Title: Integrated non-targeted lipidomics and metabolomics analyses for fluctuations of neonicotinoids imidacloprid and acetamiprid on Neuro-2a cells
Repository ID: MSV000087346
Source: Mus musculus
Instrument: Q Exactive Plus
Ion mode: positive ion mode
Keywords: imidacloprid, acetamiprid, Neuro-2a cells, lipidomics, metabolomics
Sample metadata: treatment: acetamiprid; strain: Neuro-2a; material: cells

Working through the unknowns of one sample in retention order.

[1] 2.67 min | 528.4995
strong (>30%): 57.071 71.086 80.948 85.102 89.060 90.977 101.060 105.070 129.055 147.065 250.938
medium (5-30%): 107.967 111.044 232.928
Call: Tentative composition C32H66NO4+. Another ion of the same compound would help confirm this.
Annotated peaks: m/z 147.065 C6H11O4+; m/z 129.055 C6H9O3+; m/z 111.044 C6H7O2+; m/z 105.070 C8H9+; m/z 101.060 C5H9O2+; m/z 85.102 C6H13+; m/z 71.086 C5H11+; m/z 57.071 C4H9+

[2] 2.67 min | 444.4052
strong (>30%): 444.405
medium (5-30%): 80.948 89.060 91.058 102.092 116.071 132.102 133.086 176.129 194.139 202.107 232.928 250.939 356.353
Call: Tentative composition C26H54NO4+.
Structure candidates for C26H54NO4 [M]+, most likely first: CCCCCCCCC=CCCCCCCCC[N+](CCO)(CCO)CCOCCO (in silico) 15%; other 85%
Annotated peaks: m/z 444.405 C26H54NO4+ (precursor); m/z 356.353 C22H46NO2+; m/z 194.139 C8H20NO4+; m/z 176.129 C8H18NO3+; m/z 132.102 C6H14NO2+; m/z 116.071 C5H10NO2+; m/z 102.092 C5H12NO+

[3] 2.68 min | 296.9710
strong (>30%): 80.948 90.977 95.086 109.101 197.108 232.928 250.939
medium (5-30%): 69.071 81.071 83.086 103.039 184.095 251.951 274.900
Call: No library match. No formula scored well. Precursor loses CH3NO to 251.951. Low-mass fragments fit 95.086 C7H11+, 83.086 C6H11+, 81.071 C6H9+, 69.071 C5H9+.
